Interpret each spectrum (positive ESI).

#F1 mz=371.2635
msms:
  - {x: 227.1757, h: 43, label: "C12H23N2O2+ (C6H12N2O2 lost)"}
  - {x: 244.2023, h: 133, label: "C12H26N3O2+ (C6H9NO2 lost)"}
  - {x: 336.2285, h: 104, label: "C18H30N3O3+ (H2O + NH3 lost)"}
  - {x: 337.2125, h: 371}
  - {x: 353.2554, h: 60, label: "C18H33N4O3+ (H2O lost)"}
  - {x: 354.2390, h: 1000, label: "C18H32N3O4+ (NH3 lost)"}
What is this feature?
Tentatively N'-[6-[(6-amino-6-oxohexanoyl)amino]hexyl]hexanediamide, NC(=O)CCCCC(=O)NCCCCCCNC(=O)CCCCC(N)=O or a related isomer (C18H34N4O4, [M+H]+). (p = 0.50). Elutes at 24.5 min.
Chance of each structure for C18H34N4O4 [M+H]+: 0.39 N'-[6-[(6-amino-6-oxohexanoyl)amino]hexyl]hexanediamide, NC(=O)CCCCC(=O)NCCCCCCNC(=O)CCCCC(N)=O; 0.61 not listed

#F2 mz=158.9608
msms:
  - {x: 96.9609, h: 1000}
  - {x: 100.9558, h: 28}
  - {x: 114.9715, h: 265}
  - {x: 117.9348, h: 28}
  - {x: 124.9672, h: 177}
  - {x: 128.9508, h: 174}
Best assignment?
Likely inorganic or metal-containing ion. (p = 0.80). Elutes at 24.8 min.

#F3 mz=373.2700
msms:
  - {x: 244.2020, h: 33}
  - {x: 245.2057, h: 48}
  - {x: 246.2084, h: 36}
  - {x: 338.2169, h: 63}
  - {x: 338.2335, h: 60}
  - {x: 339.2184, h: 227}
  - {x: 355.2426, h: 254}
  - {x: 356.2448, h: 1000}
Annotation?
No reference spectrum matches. Ranked ion formulas (unconfirmed): C19H37N2O5+ (45% of fragment height). The first would be C19H36N2O5 as [M+H]+. If C19H37N2O5+: fragment formulas: 356.2448 C19H34NO5+, 338.2335 C19H32NO4+. Precursor loses NH3 to 356.2448. Elutes at 25.1 min.

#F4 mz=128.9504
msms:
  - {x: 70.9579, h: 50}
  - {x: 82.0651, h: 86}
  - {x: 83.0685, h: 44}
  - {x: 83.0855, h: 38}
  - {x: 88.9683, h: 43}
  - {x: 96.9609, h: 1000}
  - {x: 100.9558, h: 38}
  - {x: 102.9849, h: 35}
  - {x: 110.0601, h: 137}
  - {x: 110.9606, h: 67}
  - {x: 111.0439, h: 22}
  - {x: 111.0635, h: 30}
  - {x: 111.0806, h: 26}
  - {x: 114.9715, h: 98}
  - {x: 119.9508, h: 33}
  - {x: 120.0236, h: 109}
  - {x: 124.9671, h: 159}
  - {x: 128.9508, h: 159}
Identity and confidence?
Likely formula C2H2Cl2O2 ([M+H]+, ion C2H3Cl2O2+). Elutes at 25.1 min.

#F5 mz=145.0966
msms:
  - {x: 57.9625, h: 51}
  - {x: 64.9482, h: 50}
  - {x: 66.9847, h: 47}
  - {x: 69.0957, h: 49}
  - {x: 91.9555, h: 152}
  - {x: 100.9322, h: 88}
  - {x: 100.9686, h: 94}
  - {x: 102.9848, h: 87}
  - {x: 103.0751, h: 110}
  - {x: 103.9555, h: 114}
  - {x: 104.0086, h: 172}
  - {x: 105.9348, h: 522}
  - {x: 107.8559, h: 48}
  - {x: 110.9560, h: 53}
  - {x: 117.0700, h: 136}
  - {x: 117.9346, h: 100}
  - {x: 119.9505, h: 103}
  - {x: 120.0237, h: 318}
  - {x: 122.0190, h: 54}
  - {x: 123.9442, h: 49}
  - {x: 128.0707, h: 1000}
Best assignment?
Likely formula C6H12N2O2 ([M+H]+, ion C6H13N2O2+). Much of the strong signal is not assigned to this ion. Elutes at 25.2 min.

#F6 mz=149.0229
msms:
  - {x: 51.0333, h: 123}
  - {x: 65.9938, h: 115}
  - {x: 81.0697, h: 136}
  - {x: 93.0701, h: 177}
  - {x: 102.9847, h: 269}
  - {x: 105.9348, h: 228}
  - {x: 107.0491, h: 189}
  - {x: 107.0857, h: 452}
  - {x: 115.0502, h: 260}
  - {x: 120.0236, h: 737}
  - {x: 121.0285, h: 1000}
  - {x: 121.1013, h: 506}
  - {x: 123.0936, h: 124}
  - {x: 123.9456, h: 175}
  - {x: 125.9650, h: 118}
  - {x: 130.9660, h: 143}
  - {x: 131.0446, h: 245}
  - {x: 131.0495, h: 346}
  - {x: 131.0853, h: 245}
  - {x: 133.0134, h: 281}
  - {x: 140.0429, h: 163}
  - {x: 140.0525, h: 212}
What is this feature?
Tentative composition C8H5O3+. Much of the strong signal is not assigned to this ion. Elutes at 25.3 min.

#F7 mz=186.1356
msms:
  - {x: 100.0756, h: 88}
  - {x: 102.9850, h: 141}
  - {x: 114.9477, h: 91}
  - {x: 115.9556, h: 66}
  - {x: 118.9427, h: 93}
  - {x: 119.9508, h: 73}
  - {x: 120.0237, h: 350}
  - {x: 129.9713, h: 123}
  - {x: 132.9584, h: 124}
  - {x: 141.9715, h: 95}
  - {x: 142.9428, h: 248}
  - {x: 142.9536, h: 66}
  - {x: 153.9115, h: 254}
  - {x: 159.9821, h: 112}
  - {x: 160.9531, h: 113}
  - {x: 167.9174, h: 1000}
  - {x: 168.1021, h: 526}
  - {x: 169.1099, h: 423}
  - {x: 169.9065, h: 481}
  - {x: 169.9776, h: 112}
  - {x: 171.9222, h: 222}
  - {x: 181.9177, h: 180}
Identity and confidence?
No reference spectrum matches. No confident formula. Precursor loses NH3 to 169.1099. Elutes at 25.4 min.

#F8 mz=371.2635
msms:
  - {x: 210.1493, h: 33}
  - {x: 227.1759, h: 62, label: "C12H23N2O2+ (C6H12N2O2 lost)"}
  - {x: 244.2024, h: 170, label: "C12H26N3O2+ (C6H9NO2 lost)"}
  - {x: 336.2288, h: 134, label: "C18H30N3O3+ (H2O + NH3 lost)"}
  - {x: 337.2127, h: 480}
  - {x: 353.2557, h: 67, label: "C18H33N4O3+ (H2O lost)"}
  - {x: 354.2392, h: 1000, label: "C18H32N3O4+ (NH3 lost)"}
  - {x: 371.2658, h: 214, label: "C18H35N4O4+ (precursor)"}
What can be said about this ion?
Tentatively N'-[6-[(6-amino-6-oxohexanoyl)amino]hexyl]hexanediamide, NC(=O)CCCCC(=O)NCCCCCCNC(=O)CCCCC(N)=O or a related isomer (C18H34N4O4, [M+H]+). (p = 0.50). Elutes at 25.6 min.
Chance of each structure for C18H34N4O4 [M+H]+: 0.39 N'-[6-[(6-amino-6-oxohexanoyl)amino]hexyl]hexanediamide, NC(=O)CCCCC(=O)NCCCCCCNC(=O)CCCCC(N)=O; 0.61 not listed

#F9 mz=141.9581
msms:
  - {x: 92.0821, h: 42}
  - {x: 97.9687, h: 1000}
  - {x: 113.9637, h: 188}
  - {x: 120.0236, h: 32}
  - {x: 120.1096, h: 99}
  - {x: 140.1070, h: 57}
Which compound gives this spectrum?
Likely inorganic or metal-containing ion. (p = 0.80). Elutes at 25.6 min.

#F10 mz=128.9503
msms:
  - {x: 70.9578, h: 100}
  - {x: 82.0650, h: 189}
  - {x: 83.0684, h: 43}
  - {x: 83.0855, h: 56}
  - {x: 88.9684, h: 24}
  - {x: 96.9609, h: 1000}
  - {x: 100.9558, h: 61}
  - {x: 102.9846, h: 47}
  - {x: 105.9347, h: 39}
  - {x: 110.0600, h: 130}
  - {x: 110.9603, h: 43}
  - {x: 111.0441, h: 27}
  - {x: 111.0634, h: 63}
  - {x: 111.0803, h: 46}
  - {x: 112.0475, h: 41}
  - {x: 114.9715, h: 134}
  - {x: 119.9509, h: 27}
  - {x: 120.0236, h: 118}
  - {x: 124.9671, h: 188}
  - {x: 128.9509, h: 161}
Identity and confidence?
Likely formula C2H2Cl2O2 ([M+H]+, ion C2H3Cl2O2+). Elutes at 25.7 min.

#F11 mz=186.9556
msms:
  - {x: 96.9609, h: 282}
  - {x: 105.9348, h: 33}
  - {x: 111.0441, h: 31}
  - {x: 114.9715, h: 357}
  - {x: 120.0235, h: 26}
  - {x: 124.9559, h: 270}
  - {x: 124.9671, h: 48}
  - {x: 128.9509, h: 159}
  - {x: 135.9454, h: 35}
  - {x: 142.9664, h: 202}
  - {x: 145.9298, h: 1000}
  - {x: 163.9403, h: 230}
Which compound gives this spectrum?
Likely inorganic or metal-containing ion. (p = 0.80). Elutes at 25.7 min.

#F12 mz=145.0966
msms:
  - {x: 100.9684, h: 81}
  - {x: 102.9847, h: 96}
  - {x: 103.0753, h: 102, label: "C5H11O2+ (CH2N2 lost)"}
  - {x: 104.0086, h: 137}
  - {x: 105.9347, h: 287}
  - {x: 117.0699, h: 84}
  - {x: 119.9504, h: 46}
  - {x: 120.0236, h: 218}
  - {x: 122.0191, h: 50}
  - {x: 125.0255, h: 43}
  - {x: 125.9762, h: 33}
  - {x: 128.0706, h: 1000, label: "C6H10NO2+ (NH3 lost)"}
  - {x: 129.0934, h: 37}
  - {x: 129.9464, h: 49}
Identity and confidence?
Likely formula C6H12N2O2 ([M+H]+, ion C6H13N2O2+). (p = 0.72). Elutes at 25.8 min.
Chance of each structure for C6H12N2O2 [M+H]+: 0.15 Adipamide, NC(=O)CCCCC(N)=O; 0.03 3-methylpentanediamide, CC(CC(N)=O)CC(N)=O; 0.82 not listed

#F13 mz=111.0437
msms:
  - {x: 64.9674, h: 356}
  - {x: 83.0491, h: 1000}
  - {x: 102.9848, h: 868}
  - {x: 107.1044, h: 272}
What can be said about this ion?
Likely formula C6H6O2 ([M+H]+, ion C6H7O2+). Much of the strong signal is not assigned to this ion. Elutes at 25.9 min.

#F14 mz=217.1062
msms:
  - {x: 111.0441, h: 53, label: "C6H7O2+ (C4H10O3 lost)"}
  - {x: 111.0805, h: 42, label: "C7H11O+ (C3H6O4 lost)"}
  - {x: 155.0703, h: 1000, label: "C8H11O3+ (C2H6O2 lost)"}
  - {x: 173.0809, h: 452, label: "C8H13O4+ (C2H4O lost)"}
  - {x: 199.0966, h: 452, label: "C10H15O4+ (H2O lost)"}
  - {x: 200.0917, h: 41}
  - {x: 200.1280, h: 26}
Best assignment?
Tentative composition C10H17O5+. This spectrum alone may not be enough to confirm it. (p = 0.75). Elutes at 26.0 min.
Chance of each structure: 0.10 bis(2-hydroxyethyl) hexanedioate, O=C(CCCCC(=O)OCCO)OCCO as [M+H-H2O]+; 0.10 Lactone G (AA-DEG), O=C1CCCCC(=O)OCCOCCO1 as [M+H]+; 0.07 6-[2-(2-hydroxyethoxy)ethoxy]-6-oxohexanoic acid, O=C(O)CCCCC(=O)OCCOCCO as [M+H-H2O]+; 0.73 not listed

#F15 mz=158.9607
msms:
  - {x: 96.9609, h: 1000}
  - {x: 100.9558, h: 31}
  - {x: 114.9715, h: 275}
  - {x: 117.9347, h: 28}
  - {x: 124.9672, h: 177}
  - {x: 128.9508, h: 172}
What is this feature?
Likely inorganic or metal-containing ion. (p = 0.80). Elutes at 26.0 min.

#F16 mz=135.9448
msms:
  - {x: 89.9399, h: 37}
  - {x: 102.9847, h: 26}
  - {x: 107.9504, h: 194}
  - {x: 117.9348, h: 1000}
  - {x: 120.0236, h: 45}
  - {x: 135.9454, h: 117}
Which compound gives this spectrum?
Likely inorganic or metal-containing ion. (p = 0.80). Elutes at 26.1 min.

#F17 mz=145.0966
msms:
  - {x: 55.9118, h: 32}
  - {x: 55.9344, h: 38}
  - {x: 72.0892, h: 31}
  - {x: 72.0998, h: 31}
  - {x: 91.9554, h: 72}
  - {x: 100.1120, h: 42}
  - {x: 100.9319, h: 48}
  - {x: 100.9685, h: 68}
  - {x: 102.9848, h: 46}
  - {x: 103.9554, h: 63}
  - {x: 104.0088, h: 102}
  - {x: 105.9348, h: 316}
  - {x: 115.0753, h: 37}
  - {x: 117.0700, h: 46}
  - {x: 117.0915, h: 33}
  - {x: 117.1385, h: 50}
  - {x: 119.9508, h: 36}
  - {x: 120.0237, h: 133}
  - {x: 127.0500, h: 44}
  - {x: 128.0706, h: 1000, label: "C6H10NO2+ (NH3 lost)"}
  - {x: 138.8347, h: 30}
  - {x: 142.9198, h: 31}
Best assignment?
Likely formula C6H12N2O2 ([M+H]+, ion C6H13N2O2+). (p = 0.72). Elutes at 26.3 min.
Chance of each structure for C6H12N2O2 [M+H]+: 0.15 Adipamide, NC(=O)CCCCC(N)=O; 0.03 3-methylpentanediamide, CC(CC(N)=O)CC(N)=O; 0.82 not listed

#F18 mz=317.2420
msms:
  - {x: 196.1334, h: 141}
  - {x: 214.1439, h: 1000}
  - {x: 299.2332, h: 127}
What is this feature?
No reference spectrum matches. Ranked ion formulas (unconfirmed): C16H33N2O4+ (75% of fragment height). Precursor loses H2O to 299.2332. Elutes at 26.3 min.

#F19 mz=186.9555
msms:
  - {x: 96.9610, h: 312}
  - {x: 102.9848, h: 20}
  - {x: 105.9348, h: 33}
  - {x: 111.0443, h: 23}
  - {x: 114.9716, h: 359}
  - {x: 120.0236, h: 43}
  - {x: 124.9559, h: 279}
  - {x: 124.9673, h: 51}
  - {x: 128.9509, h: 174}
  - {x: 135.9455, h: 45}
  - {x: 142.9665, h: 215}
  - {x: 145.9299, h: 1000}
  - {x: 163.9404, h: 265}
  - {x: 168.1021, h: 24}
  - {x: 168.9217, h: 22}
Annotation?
Likely inorganic or metal-containing ion. (p = 0.80). Elutes at 26.4 min.

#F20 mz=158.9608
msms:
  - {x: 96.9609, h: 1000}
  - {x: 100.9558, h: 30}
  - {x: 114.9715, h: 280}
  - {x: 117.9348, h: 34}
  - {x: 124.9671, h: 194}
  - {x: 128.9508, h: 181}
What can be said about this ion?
Likely inorganic or metal-containing ion. (p = 0.80). Elutes at 26.5 min.

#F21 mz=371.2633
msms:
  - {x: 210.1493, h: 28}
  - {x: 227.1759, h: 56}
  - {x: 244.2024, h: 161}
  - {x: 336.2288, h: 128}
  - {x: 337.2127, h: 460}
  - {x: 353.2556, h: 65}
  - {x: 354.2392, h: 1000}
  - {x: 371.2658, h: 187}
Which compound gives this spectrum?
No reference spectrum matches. Ranked ion formulas (unconfirmed): C18H35N4O4+ (78% of fragment height). The first would be C18H34N4O4 as [M+H]+. If C18H35N4O4+: peaks explained: 354.2392 C18H32N3O4+, 353.2556 C18H33N4O3+, 336.2288 C18H30N3O3+, 244.2024 C12H26N3O2+, 227.1759 C12H23N2O2+. Elutes at 26.6 min.

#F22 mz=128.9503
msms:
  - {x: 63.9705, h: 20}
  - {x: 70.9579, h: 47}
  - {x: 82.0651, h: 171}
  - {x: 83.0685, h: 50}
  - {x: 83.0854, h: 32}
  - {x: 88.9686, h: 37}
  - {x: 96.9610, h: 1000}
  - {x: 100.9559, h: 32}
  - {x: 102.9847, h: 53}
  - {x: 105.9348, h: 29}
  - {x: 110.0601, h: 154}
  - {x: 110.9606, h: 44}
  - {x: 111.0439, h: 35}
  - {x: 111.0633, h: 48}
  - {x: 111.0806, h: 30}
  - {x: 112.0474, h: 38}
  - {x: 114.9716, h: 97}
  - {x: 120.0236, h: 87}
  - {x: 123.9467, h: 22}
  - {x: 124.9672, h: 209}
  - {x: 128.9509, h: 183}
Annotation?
Likely inorganic or metal-containing ion. (p = 0.80). Elutes at 26.7 min.

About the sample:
Source given for the study: environmental samples
Instrument: LTQ Orbitrap Velos Pro
Study design: Stream water from hydraulic-fracturing-impacted and unimpacted streams was amended with the biocide DBNPA and incubated in microcosms. The study looks for DBNPA degradation products and brominated by-products over time in biotic and abiotic microcosms.
Health: hydraulic fracturing impacted
Time: day 0
Treatment: DBNPA biocide
Microcosm type: abiotic
Material: stream water
Setting: Alex Branch stream
Title: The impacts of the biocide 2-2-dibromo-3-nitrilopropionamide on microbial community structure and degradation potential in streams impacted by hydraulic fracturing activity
